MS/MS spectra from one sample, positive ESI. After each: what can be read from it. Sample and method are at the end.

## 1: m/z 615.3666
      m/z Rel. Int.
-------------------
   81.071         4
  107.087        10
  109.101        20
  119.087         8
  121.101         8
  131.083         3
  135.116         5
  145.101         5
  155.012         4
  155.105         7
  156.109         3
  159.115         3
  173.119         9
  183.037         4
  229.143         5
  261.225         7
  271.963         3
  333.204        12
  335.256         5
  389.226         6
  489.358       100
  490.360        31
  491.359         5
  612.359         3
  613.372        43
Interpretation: Fragments with one fitting formula: 135.116 C10H15+, 121.101 C9H13+, 109.101 C8H13+. No confident formula. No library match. Eluted at 498 s.

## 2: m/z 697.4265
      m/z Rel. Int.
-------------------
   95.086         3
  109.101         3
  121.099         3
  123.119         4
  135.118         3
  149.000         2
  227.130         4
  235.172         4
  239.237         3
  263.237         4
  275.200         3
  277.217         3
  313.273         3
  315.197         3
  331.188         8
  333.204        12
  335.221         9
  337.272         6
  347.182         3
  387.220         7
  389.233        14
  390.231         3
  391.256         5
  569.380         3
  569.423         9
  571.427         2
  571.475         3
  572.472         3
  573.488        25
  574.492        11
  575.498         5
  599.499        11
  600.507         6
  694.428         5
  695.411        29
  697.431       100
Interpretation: Fragments with one fitting formula: 109.101 C8H13+, 95.086 C7H11+. No confident formula. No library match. Eluted at 497 s.

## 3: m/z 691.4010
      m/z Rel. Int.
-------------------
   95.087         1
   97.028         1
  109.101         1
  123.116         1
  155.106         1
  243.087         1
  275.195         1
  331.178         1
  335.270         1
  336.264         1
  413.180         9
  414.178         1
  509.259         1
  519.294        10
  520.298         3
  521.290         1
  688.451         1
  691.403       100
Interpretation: Fragments with one fitting formula: 109.101 C8H13+, 97.028 C5H5O2+. No confident formula. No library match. Eluted at 477 s.

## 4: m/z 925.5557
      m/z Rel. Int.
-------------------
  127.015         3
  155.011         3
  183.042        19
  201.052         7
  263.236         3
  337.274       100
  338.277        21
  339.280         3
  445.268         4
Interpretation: Likely formula C23H43O7P ([2M+H]+, ion C46H87O14P2+). This ion alone may not settle the call. Eluted at 448 s.
Annotated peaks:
  337.274 C21H37O3+
  201.052 C5H14O6P+
  183.042 C5H12O5P+

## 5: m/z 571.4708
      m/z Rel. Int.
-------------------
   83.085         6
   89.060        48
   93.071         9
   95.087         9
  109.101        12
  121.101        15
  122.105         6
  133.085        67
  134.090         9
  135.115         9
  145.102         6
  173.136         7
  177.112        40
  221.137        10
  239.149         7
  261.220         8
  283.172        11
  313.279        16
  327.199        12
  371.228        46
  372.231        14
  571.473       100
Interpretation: Fragments with one fitting formula: 133.085 C6H13O3+, 121.101 C9H13+, 109.101 C8H13+, 89.060 C4H9O2+. No confident formula. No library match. Eluted at 487 s.

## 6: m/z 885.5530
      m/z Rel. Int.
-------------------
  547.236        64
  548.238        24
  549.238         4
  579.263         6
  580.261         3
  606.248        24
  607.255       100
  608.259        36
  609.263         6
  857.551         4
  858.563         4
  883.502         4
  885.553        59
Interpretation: Likely formula C55H72N4O6 ([M+H]+, ion C55H73N4O6+). Class: Tetrapyrroles and derivatives. Eluted at 506 s.
Structure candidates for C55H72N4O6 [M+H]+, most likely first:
  0.30 C=CC1=C(C)C2=NC1=CC1=NC(=C(CC)C1=CO)C=c1[nH]c3c(c1C)C(=O)C(C(=O)OC)C=3C1=NC(=C2)C(C)C1CCC(=O)OCC=C(C)CCCC(C)CCCC(C)CCCC(C)C
  0.07 C=CC1=C(C)C2=NC1=CC1=NC(=CC3=NC4=C(C5=NC(=C2)C(C)C5CCC(=O)OCC=C(C)CCCC(C)CCCC(C)CCCC(C)C)C(O)(C(=O)OC)C(=O)C4=C3C)C(CC)=C1C
  0.04 C=CC1=C2C=C3N=C(C=c4[nH]c5c(c4C)C(=O)C(C(=O)OC)C=5C4=NC(=CC(=N2)C1=CO)C(C)C4CCC(=O)OCC=C(C)CCCC(C)CCCC(C)CCCC(C)C)C(CC)=C3C
  0.59 not listed
Annotated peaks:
  885.553 precursor
  607.255 C35H35N4O6+
  606.248 C35H34N4O6+•
  547.236 C35H33NO5+•

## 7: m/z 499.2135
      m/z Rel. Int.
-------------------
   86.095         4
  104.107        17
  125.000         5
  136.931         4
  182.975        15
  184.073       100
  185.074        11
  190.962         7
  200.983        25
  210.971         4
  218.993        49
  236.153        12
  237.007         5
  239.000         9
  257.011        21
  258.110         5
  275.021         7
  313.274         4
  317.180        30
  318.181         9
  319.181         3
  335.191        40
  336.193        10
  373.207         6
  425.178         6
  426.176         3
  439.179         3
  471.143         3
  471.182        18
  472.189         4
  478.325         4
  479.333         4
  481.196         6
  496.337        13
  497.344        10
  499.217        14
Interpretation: Mass differences fit C2H4 to 471.182. Fragments with one fitting formula: 104.107 C5H14NO+. No confident formula. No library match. Eluted at 424 s.

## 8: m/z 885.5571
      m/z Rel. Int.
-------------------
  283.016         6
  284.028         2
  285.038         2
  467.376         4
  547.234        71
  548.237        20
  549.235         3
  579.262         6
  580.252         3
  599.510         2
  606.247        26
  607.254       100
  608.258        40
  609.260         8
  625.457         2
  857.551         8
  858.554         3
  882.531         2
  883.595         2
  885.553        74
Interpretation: Likely formula C55H72N4O6 ([M+H]+, ion C55H73N4O6+). Class: Tetrapyrroles and derivatives. Eluted at 484 s.
Structure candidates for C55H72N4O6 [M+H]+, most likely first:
  0.30 C=CC1=C(C)C2=NC1=CC1=NC(=C(CC)C1=CO)C=c1[nH]c3c(c1C)C(=O)C(C(=O)OC)C=3C1=NC(=C2)C(C)C1CCC(=O)OCC=C(C)CCCC(C)CCCC(C)CCCC(C)C
  0.07 C=CC1=C(C)C2=NC1=CC1=NC(=CC3=NC4=C(C5=NC(=C2)C(C)C5CCC(=O)OCC=C(C)CCCC(C)CCCC(C)CCCC(C)C)C(O)(C(=O)OC)C(=O)C4=C3C)C(CC)=C1C
  0.04 C=CC1=C2C=C3N=C(C=c4[nH]c5c(c4C)C(=O)C(C(=O)OC)C=5C4=NC(=CC(=N2)C1=CO)C(C)C4CCC(=O)OCC=C(C)CCCC(C)CCCC(C)CCCC(C)C)C(CC)=C3C
  0.59 not listed
Annotated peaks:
  885.553 precursor
  607.254 C35H35N4O6+
  606.247 C35H34N4O6+•
  547.234 C33H31N4O4+

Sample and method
Source given for the study: food metagenome
Instrument: maXis
Extract: ethanol-water
Material: food
Method: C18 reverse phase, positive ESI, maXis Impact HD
Study: GFOP - Food - Plate1-26;28
Repository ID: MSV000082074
